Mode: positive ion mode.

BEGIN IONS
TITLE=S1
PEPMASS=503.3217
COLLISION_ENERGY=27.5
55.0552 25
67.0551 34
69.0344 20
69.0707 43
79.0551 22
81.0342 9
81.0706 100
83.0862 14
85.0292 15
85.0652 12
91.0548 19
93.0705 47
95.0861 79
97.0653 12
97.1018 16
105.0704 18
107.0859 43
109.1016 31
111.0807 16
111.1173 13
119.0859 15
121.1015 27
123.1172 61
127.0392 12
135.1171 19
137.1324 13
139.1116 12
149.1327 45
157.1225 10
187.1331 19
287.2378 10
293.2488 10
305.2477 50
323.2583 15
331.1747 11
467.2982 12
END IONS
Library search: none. Candidate ion formulas, none certain: C26H47O9+ (83% of fragment height). Top candidate: [M+H]+ of C26H46O9. Under C26H47O9+: peaks explained: 331.1747 C16H27O7+, 323.2583 C20H35O3+, 305.2477 C20H33O2+, 293.2488 C19H33O2+, 187.1331 C10H19O3+, 157.1225 C9H17O2+, 149.1327 C11H17+, 139.1116 C9H15O+, 137.1324 C10H17+, 135.1171 C10H15+, 127.0392 C6H7O3+, 123.1172 C9H15+, 121.1015 C9H13+, 119.0859 C9H11+, 111.1173 C8H15+, 111.0807 C7H11O+, 109.1016 C8H13+, 107.0859 C8H11+, 105.0704 C8H9+, 97.1018 C7H13+, 97.0653 C6H9O+, 95.0861 C7H11+, 93.0705 C7H9+, 91.0548 C7H7+, 85.0652 C5H9O+, 85.0292 C4H5O2+, 83.0862 C6H11+, 81.0706 C6H9+, 81.0342 C5H5O+, 79.0551 C6H7+, 69.0707 C5H9+, 69.0344 C4H5O+, 67.0551 C5H7+, 55.0552 C4H7+. Neutral losses: C6H12O6 to 323.2583.

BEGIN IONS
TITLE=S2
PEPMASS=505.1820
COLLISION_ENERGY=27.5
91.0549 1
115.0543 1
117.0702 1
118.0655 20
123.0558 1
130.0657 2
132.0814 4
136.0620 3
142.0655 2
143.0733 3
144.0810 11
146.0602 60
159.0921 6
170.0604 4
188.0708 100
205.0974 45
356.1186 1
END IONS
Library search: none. Candidate ion formulas, none certain: C24H29N2O10+ (95% of fragment height). Under C24H29N2O10+: fragment formulas: 205.0974 C11H13N2O2+, 188.0708 C11H10NO2+, 159.0921 C10H11N2+, 146.0602 C9H8NO+, 144.0810 C10H10N+, 132.0814 C9H10N+, 118.0655 C8H8N+.

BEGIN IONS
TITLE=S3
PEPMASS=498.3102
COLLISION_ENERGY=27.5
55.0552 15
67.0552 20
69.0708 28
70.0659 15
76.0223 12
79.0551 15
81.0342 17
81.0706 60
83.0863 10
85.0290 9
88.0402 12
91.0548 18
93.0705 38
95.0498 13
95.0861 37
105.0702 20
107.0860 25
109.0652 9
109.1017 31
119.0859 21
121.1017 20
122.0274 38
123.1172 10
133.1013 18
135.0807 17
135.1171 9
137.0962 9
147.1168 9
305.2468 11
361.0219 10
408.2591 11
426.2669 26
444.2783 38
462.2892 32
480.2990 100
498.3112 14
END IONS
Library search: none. Candidate ion formulas, none certain: C23H48NO8S+ (91% of fragment height). Neutral losses: H2O to 480.2990, 2 H2O to 462.2892, 3 H2O to 444.2783. By mass alone: 147.1168 C11H15+, 137.0962 C9H13O+, 135.1171 C10H15+, 135.0807 C9H11O+, 133.1013 C10H13+, 123.1172 C9H15+, 121.1017 C9H13+, 119.0859 C9H11+, 109.1017 C8H13+, 109.0652 C7H9O+, 107.0860 C8H11+, 105.0702 C8H9+, 95.0861 C7H11+, 95.0498 C6H7O+, 93.0705 C7H9+, 91.0548 C7H7+, 88.0402 C3H6NO2+, 85.0290 C4H5O2+, 83.0863 C6H11+, 81.0706 C6H9+, 81.0342 C5H5O+, 79.0551 C6H7+, 70.0659 C4H8N+. Often a marker: 91.0548 (benzyl or tropylium); isomers are possible.

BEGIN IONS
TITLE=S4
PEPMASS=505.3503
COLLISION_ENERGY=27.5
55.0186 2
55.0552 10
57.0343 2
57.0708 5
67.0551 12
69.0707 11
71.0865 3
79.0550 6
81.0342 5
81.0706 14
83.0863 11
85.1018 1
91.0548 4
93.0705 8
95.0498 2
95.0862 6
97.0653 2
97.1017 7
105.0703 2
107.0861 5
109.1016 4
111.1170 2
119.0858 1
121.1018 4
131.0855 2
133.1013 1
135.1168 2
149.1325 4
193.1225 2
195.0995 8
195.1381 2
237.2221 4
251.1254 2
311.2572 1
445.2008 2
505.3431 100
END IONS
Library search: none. No confident formula. By mass alone: 149.1325 C11H17+, 135.1168 C10H15+, 133.1013 C10H13+, 131.0855 C10H11+, 121.1018 C9H13+, 119.0858 C9H11+, 111.1170 C8H15+, 109.1016 C8H13+, 107.0861 C8H11+, 105.0703 C8H9+, 97.1017 C7H13+, 97.0653 C6H9O+, 95.0862 C7H11+, 95.0498 C6H7O+, 93.0705 C7H9+, 91.0548 C7H7+, 85.1018 C6H13+, 83.0863 C6H11+, 81.0706 C6H9+, 81.0342 C5H5O+, 79.0550 C6H7+, 57.0343 C3H5O+, 55.0186 C3H3O+. Often a marker: 91.0548 (benzyl or tropylium); isomers are possible.

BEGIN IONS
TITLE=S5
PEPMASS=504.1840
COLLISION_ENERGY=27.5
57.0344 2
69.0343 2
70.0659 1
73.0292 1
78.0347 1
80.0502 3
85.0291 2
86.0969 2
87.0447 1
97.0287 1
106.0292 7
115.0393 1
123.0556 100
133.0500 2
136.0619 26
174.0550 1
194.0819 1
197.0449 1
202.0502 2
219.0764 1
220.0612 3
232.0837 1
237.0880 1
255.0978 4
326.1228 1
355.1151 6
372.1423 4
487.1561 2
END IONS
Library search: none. Candidate ion formulas, none certain: C21H26N7O8+ (94% of fragment height). By mass alone: 136.0619 C5H6N5+, 123.0556 C6H7N2O+. Often a marker: 136.0619 (protonated adenine); isomers are possible.

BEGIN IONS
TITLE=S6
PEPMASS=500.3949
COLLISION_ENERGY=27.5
53.0394 1
55.0551 23 C4H7+
57.0344 13 C3H5O+
57.0708 10 C4H9+
59.0501 5 C3H7O+
65.0396 2
67.0551 85 C5H7+
69.0707 25 C5H9+
71.0498 2
71.0863 5 C5H11+
79.0549 4 C6H7+
81.0706 11 C6H9+
83.0862 27 C6H11+
85.0654 3
85.1016 3
91.0550 4 C7H7+
93.0706 5 C7H9+
95.0860 8 C7H11+
97.0651 2
97.1017 15 C7H13+
99.0807 1
107.0859 3
109.1016 78 C8H13+
111.0807 4
111.1170 5 C8H15+
119.0859 5 C9H11+
121.1015 2
135.1172 1
137.0962 4 C9H13O+
155.1069 7 C9H15O2+
173.1175 23 C9H17O3+
229.1436 100 C12H21O4+
283.2635 2
311.2582 75 C19H35O3+
312.2625 1
465.3579 65 C28H49O5+
END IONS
Ion C28H54NO6+, likely [M+NH4]+ of C28H50O6; structure open. Confidence 0.97.

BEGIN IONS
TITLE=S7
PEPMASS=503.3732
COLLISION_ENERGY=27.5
53.0395 5 C4H5+
55.0551 22 C4H7+
57.0708 6 C4H9+
67.0551 57 C5H7+
69.0707 17 C5H9+
71.0500 5 C4H7O+
79.0549 31 C6H7+
81.0342 22 C5H5O+
81.0706 87 C6H9+
83.0862 18 C6H11+
85.0655 8 C5H9O+
91.0548 24 C7H7+
93.0705 29 C7H9+
95.0498 9 C6H7O+
95.0862 18 C7H11+
97.1018 8 C7H13+
105.0704 16 C8H9+
107.0860 14 C8H11+
109.1015 9 C8H13+
111.0809 3
117.0704 3
119.0859 12 C9H11+
121.1015 12 C9H13+
123.1172 9 C9H15+
129.0701 4 C10H9+
131.0858 7 C10H11+
133.1013 10 C10H13+
135.1169 7 C10H15+
145.1011 4 C11H13+
147.1172 5 C11H15+
151.1115 3
157.1017 3
159.1171 4 C12H15+
187.1328 8 C10H19O3+
193.1224 6 C12H17O2+
503.3736 100 C31H51O5+ precursor
END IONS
Best ion formula, uncertain: C31H51O5+. Confidence 0.77.

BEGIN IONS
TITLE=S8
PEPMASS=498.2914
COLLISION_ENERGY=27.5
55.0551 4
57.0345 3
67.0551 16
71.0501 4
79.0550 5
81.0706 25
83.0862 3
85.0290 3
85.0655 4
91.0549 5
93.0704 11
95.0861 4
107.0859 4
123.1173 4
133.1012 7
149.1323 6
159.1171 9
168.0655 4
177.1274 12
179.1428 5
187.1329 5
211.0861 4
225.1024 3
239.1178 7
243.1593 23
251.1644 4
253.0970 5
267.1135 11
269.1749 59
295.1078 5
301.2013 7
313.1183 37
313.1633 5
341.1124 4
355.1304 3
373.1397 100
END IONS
Ion C22H44NO11+, likely [M+NH4]+ of C22H40O11; structure open. Some main peaks are unassigned, so the spectrum may be mixed.

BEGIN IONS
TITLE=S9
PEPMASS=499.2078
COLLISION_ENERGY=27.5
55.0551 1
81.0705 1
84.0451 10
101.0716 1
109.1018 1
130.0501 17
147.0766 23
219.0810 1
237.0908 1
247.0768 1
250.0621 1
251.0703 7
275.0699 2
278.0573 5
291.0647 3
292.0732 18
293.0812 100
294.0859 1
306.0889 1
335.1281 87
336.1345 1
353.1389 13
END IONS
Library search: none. Candidate ion formulas, none certain: C26H31N2O8+ (100% of fragment height). Under C26H31N2O8+: fragments: 353.1389 C21H21O5+, 335.1281 C21H19O4+, 293.0812 C18H13O4+, 251.0703 C16H11O3+, 147.0766 C5H11N2O3+, 130.0501 C5H8NO3+, 84.0451 C4H6NO+.

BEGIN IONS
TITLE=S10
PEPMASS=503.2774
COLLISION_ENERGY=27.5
55.0552 9 C4H7+
67.0551 21 C5H7+
69.0708 12 C5H9+
79.0550 10 C6H7+
81.0706 22 C6H9+
83.0862 6 C6H11+
91.0548 10 C7H7+
93.0705 16 C7H9+
95.0861 19 C7H11+
98.9848 77 H4O4P+
105.0705 11 C8H9+
107.0860 13 C8H11+
109.0652 14 C7H9O+
109.1016 9 C8H13+
119.0860 15 C9H11+
121.1013 9 C9H13+
123.0808 31 C8H11O+
133.1013 13 C10H13+
135.0807 20 C9H11O+
145.1015 9 C11H13+
147.1170 6 C11H15+
159.1174 6 C12H15+
173.0214 12 C3H10O6P+
175.1485 6 C13H19+
177.1275 8 C12H17O+
179.1434 48 C12H19O+
205.1591 7 C14H21O+
275.2011 7 C18H27O2+
289.2165 6 C19H29O2+
303.2680 8 C21H35O+
331.2633 100 C22H35O2+
349.2747 14 C22H37O3+
387.2896 7
405.3003 63 C25H41O4+
485.2654 5 C25H42O7P+
503.2770 41 C25H44O8P+ precursor
END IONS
Best ion formula, uncertain: C25H44O8P+. Confidence 0.56.

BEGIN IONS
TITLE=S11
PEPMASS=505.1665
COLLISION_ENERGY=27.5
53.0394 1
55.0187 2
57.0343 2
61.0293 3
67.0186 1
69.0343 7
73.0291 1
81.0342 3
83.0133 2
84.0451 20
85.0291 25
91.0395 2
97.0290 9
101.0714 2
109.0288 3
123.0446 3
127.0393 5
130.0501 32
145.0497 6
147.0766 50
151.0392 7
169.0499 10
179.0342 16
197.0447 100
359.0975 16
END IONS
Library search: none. Candidate ion formulas, none certain: C20H29N2O13+ (92% of fragment height). Top candidate: [M+H]+ of C20H28N2O13. Under C20H29N2O13+: fragment formulas: 359.0975 C15H19O10+, 197.0447 C9H9O5+, 179.0342 C9H7O4+, 169.0499 C8H9O4+, 151.0392 C8H7O3+, 147.0766 C5H11N2O3+, 145.0497 C6H9O4+, 130.0501 C5H8NO3+, 127.0393 C6H7O3+, 97.0290 C5H5O2+, 85.0291 C4H5O2+, 84.0451 C4H6NO+, 69.0343 C4H5O+.

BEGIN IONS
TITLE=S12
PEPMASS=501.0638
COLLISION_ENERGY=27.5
57.0345 1
70.0659 3
84.0449 1
85.0291 2
86.0970 6
91.0553 1
116.0713 1
123.0453 1
137.0234 3
157.1014 1
163.0395 1
181.0116 1
199.0214 9 C6H8NaO6+
253.0512 1
258.0550 1
325.0320 100 C15H10NaO7+
343.0436 1
361.0410 2
366.0598 2
433.0544 1
451.0650 3
469.0766 3
501.0642 32 C21H18NaO13+ precursor
END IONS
[M+Na]+ of C21H18O13; probably Quercetin-3-O-glucuronide, O=C(O)C1OC(Oc2c(-c3ccc(O)c(O)c3)oc3cc(O)cc(O)c3c2=O)C(O)C(O)C1O or a near isomer. Confidence 0.82.
Ranked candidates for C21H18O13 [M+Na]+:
Quercetin-3-O-glucuronide, O=C(O)C1OC(Oc2c(-c3ccc(O)c(O)c3)oc3cc(O)cc(O)c3c2=O)C(O)C(O)C1O (0.82)
other (0.18)

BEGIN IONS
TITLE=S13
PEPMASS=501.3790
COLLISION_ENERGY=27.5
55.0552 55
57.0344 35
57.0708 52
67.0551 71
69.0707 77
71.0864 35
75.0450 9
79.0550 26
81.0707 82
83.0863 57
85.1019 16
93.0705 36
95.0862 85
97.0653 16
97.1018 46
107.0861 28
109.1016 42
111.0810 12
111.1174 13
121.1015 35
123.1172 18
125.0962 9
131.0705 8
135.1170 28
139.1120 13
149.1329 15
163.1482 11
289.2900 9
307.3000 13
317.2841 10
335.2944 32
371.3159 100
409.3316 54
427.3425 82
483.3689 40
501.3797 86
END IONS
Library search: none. Candidate ion formulas, none certain: C28H53O7+ (70% of fragment height). Top candidate: [M+H]+ of C28H52O7. Under C28H53O7+: assigned ions: 483.3689 C28H51O6+, 427.3425 C25H47O5+, 409.3316 C25H45O4+, 371.3159 C22H43O4+, 335.2944 C22H39O2+, 307.3000 C21H39O+, 289.2900 C21H37+, 163.1482 C12H19+, 149.1329 C11H17+, 139.1120 C9H15O+, 135.1170 C10H15+, 131.0705 C6H11O3+, 125.0962 C8H13O+, 123.1172 C9H15+, 121.1015 C9H13+, 111.1174 C8H15+, 111.0810 C7H11O+, 109.1016 C8H13+, 107.0861 C8H11+, 97.1018 C7H13+, 97.0653 C6H9O+, 95.0862 C7H11+, 93.0705 C7H9+, 85.1019 C6H13+, 83.0863 C6H11+, 81.0707 C6H9+, 79.0550 C6H7+, 75.0450 C3H7O2+, 71.0864 C5H11+, 69.0707 C5H9+, 67.0551 C5H7+, 57.0708 C4H9+, 57.0344 C3H5O+, 55.0552 C4H7+. Neutral losses: H2O to 483.3689.

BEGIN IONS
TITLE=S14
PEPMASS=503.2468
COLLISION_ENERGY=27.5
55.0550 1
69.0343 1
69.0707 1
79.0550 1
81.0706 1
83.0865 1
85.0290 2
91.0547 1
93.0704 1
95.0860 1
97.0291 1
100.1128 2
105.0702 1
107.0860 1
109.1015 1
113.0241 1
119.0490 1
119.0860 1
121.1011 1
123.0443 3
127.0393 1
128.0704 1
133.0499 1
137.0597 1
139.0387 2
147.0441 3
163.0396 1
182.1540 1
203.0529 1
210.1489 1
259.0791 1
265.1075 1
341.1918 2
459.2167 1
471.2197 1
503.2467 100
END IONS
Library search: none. No confident formula. By mass alone: 133.0499 C5H9O4+, 127.0393 C6H7O3+, 123.0443 C7H7O2+, 121.1011 C9H13+, 119.0860 C9H11+, 113.0241 C5H5O3+, 109.1015 C8H13+, 107.0860 C8H11+, 105.0702 C8H9+, 100.1128 C6H14N+, 97.0291 C5H5O2+, 95.0860 C7H11+, 93.0704 C7H9+, 91.0547 C7H7+, 85.0290 C4H5O2+, 81.0706 C6H9+, 79.0550 C6H7+, 69.0707 C5H9+, 69.0343 C4H5O+. Often a marker: 91.0547 (benzyl or tropylium); isomers are possible.

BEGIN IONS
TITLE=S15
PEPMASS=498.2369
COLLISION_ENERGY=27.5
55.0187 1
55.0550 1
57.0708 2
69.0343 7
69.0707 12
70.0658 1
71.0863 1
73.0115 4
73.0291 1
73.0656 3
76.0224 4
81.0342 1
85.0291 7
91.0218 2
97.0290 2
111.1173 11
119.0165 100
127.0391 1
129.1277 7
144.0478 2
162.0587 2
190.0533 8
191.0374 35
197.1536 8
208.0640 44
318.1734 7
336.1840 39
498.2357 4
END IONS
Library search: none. Candidate ion formulas, none certain: C21H40NO10S+ (90% of fragment height). Neutral losses: C6H10O5 to 336.1840. By mass alone: 129.1277 C8H17O+, 111.1173 C8H15+, 85.0291 C4H5O2+, 69.0343 C4H5O+.

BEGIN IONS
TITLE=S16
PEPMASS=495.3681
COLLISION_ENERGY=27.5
55.0551 83 C4H7+
57.0344 16 C3H5O+
67.0551 95 C5H7+
69.0707 26 C5H9+
79.0550 76 C6H7+
81.0706 100 C6H9+
83.0861 36 C6H11+
91.0548 29 C7H7+
93.0706 63 C7H9+
95.0861 65 C7H11+
97.1017 48 C7H13+
105.0702 19 C8H9+
107.0861 59 C8H11+
109.1014 33 C8H13+
117.0701 12 C9H9+
119.0857 20 C9H11+
121.1014 36 C9H13+
123.1171 15 C9H15+
125.0961 35 C8H13O+
131.0857 17 C10H11+
133.1008 20 C10H13+
135.1168 30 C10H15+
143.1069 14 C8H15O2+
145.1020 12 C11H13+
147.1167 14 C11H15+
149.1324 18 C11H17+
159.1172 14 C12H15+
161.1328 11 C12H17+
173.1328 14 C13H17+
217.1435 73 C11H21O4+
243.2117 14 C18H27+
261.2213 64 C18H29O+
335.2588 53 C21H35O3+
403.3208 40 C26H43O3+
477.3567 54 C29H49O5+
495.3625 19
END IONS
Best ion formula, uncertain: C29H51O6+.

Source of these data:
Source given for the study: Pleuropterus multiflorus
MS platform: Q Exactive
Dataset: Reference metabolome of Pleuropterus multiflorus, several tissues, redundant spectra removed
